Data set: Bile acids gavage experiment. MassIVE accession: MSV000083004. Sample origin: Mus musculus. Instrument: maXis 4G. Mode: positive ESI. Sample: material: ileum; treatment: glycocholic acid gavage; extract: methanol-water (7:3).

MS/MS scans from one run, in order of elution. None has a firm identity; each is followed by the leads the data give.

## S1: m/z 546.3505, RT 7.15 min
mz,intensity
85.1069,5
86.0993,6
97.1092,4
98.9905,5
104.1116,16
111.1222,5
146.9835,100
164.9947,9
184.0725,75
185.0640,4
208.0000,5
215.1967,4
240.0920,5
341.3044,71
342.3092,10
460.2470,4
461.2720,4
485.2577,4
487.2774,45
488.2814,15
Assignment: Probably LPC 18:0, C26H54NO7P, as [M+Na]+.

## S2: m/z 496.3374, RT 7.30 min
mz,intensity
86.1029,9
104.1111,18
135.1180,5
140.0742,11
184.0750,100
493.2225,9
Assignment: Peaks explained: 184.0750 C12H10NO+, 135.1180 C10H15+. Best ion formula, uncertain: C24H51NO7P+. Class: Glycerophospholipids.

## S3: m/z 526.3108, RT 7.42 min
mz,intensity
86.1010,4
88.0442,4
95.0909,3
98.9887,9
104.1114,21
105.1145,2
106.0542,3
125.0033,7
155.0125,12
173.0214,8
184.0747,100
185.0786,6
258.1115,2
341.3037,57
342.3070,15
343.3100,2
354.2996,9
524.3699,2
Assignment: Main product ions: 354.2996 C21H40NO3+, 341.3037 C21H41O3+, 184.0747 C5H15NO4P+, 173.0214 C3H10O6P+. Tentatively the lipid LPS 18:0 (C24H48NO9P, [M+H]+).

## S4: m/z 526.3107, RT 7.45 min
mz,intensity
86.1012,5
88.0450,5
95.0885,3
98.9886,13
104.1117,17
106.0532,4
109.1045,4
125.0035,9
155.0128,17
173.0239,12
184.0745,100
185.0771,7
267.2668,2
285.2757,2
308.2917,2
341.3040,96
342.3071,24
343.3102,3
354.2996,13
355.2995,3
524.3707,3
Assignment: Main product ions: 354.2996 C21H40NO3+, 341.3040 C21H41O3+, 184.0745 C5H15NO4P+. Tentatively the lipid LPS 18:0 (C24H48NO9P, [M+H]+).

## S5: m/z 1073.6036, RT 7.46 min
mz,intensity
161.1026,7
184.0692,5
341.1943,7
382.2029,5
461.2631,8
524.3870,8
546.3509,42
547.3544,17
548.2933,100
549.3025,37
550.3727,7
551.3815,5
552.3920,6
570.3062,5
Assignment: Ion formula C48H96N2NaO18P2+; adduct and structure open. Another ion of the same compound would help confirm this. Some main peaks are unassigned, so the spectrum may be mixed.

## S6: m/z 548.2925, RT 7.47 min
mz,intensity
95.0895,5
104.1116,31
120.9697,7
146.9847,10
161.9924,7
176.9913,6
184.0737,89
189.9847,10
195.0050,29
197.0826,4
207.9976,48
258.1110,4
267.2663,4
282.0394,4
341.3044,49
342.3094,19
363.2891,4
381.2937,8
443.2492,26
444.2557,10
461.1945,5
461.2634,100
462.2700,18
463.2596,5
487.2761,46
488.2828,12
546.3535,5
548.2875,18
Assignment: Peaks explained: 461.2634 C21H43NaO7P+, 341.3044 C21H41O3+, 207.9976 C3H8NNaO6P+. Tentatively the lipid LPS 18:0 (C24H48NO9P, [M+Na]+).

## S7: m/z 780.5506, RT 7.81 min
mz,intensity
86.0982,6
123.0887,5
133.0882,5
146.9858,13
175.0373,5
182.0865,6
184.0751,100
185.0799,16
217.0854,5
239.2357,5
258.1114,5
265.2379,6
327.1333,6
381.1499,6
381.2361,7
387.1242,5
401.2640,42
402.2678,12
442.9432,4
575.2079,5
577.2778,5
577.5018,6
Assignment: Ion C44H79NO8P+, likely [M+H]+ of C44H78NO8P; structure open. Class: Glycerophospholipids.

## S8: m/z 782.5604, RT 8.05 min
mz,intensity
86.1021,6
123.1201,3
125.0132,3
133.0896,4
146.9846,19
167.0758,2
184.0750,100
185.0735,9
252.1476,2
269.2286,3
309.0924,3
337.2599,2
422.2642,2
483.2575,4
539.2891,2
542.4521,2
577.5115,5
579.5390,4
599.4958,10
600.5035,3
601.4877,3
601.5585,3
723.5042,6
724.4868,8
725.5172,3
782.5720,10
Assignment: No formula scored well. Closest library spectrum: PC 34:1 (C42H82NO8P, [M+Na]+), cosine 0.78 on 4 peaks; too weak to name it.

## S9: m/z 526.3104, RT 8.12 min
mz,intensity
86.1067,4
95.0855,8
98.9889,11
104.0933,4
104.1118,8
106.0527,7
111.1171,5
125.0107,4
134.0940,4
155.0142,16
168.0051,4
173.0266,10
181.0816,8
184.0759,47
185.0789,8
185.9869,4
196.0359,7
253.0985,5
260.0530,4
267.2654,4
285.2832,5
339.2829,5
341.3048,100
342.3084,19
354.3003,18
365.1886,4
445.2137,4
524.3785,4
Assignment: Fragment formulas: 354.3003 C21H40NO3+, 341.3048 C21H41O3+, 184.0759 C12H10NO+, 95.0855 C7H11+. Tentatively the lipid LPS 18:0 (C24H48NO9P, [M+H]+).

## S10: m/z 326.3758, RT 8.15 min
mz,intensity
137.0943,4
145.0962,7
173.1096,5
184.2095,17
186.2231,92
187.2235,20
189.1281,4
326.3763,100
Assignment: Likely Didecyl-dimethylammonium, CCCCCCCCCC[N+](C)(C)CCCCCCCCCC or a close isomer (C22H48N, [M]+). Class: Organonitrogen compounds. A better scan would help confirm this.
Ranked candidates for C22H48N [M]+: 0.36 Didecyl-dimethylammonium, CCCCCCCCCC[N+](C)(C)CCCCCCCCCC | 0.64 something else

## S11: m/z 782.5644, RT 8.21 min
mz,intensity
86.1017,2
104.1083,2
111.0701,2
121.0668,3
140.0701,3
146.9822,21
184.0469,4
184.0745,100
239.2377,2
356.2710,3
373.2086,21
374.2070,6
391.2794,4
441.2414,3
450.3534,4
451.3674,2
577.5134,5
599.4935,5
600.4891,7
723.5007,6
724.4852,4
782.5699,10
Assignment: Peaks explained: 723.5007 C41H72O8P+, 184.0745 C5H15NO4P+. Ion C44H81NO8P+, likely [M+H]+ of C44H80NO8P; structure open. Class: Glycerophospholipids.

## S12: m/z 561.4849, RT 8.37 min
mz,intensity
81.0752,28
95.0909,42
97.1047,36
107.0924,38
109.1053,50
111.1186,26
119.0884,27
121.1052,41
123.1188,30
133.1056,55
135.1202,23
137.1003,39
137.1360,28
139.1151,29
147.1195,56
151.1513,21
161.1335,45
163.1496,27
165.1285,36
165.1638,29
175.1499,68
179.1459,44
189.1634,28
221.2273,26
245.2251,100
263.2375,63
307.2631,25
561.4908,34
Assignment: Ion formula C36H65O4+; adduct and structure open. A better scan would help confirm this. Some main peaks are unassigned, so the spectrum may be mixed.

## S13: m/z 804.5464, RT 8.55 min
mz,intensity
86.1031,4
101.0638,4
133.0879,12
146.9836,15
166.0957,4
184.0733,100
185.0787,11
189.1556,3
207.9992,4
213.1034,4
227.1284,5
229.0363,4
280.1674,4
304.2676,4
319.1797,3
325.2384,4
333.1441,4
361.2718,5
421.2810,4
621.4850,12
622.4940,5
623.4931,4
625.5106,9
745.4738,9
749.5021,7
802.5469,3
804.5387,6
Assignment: Probably PC 38:7, C46H78NO8P, as [M+H]+.

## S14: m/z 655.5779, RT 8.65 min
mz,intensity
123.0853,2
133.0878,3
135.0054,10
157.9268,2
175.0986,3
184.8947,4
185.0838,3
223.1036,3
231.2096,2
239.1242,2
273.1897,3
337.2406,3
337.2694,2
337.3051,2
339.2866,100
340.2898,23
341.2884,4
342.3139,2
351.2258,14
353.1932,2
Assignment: Best ion formula, uncertain: C38H80NaO6+. A better scan would help confirm this.

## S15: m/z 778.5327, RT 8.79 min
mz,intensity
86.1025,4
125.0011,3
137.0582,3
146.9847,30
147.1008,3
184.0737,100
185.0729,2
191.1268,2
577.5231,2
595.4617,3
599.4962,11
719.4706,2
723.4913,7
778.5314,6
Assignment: Peaks explained: 184.0737 C5H15NO4P+, 146.9847 C4H4O4P+. Ion C44H77NO8P+, likely [M+H]+ of C44H76NO8P; structure open. Class: Glycerophospholipids.

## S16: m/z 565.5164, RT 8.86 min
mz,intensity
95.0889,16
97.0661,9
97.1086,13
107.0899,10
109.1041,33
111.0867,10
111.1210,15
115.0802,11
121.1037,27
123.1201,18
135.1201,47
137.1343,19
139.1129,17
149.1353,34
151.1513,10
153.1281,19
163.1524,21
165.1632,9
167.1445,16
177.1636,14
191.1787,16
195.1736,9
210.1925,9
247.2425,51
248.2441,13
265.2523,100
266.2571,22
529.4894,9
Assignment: Ion formula C36H69O4+; adduct and structure open. A better scan would help confirm this. Some main peaks are unassigned, so the spectrum may be mixed.

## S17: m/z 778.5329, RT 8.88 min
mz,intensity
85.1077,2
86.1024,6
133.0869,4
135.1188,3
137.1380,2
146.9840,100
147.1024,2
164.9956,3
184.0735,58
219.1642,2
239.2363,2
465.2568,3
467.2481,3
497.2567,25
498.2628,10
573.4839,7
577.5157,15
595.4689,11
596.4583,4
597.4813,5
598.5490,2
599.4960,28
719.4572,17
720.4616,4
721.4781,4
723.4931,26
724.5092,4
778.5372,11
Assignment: Lipid PC 36:6 (C44H76NO8P, [M+H]+); chains and positions are not fixed. A better scan would help confirm this.

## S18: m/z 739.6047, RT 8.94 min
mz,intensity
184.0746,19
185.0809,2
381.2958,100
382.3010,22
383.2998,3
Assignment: Ion formula C42H84NaO8+; adduct and structure open. A better scan would help confirm this.

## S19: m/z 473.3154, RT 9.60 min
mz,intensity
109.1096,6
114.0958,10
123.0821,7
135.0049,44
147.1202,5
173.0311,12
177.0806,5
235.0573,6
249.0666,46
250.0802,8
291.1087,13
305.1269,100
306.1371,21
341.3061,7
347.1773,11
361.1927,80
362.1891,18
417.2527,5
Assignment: Best ion formula, uncertain: C29H46O3P+. Another ion of the same compound would help confirm this. Some main peaks are unassigned, so the spectrum may be mixed.
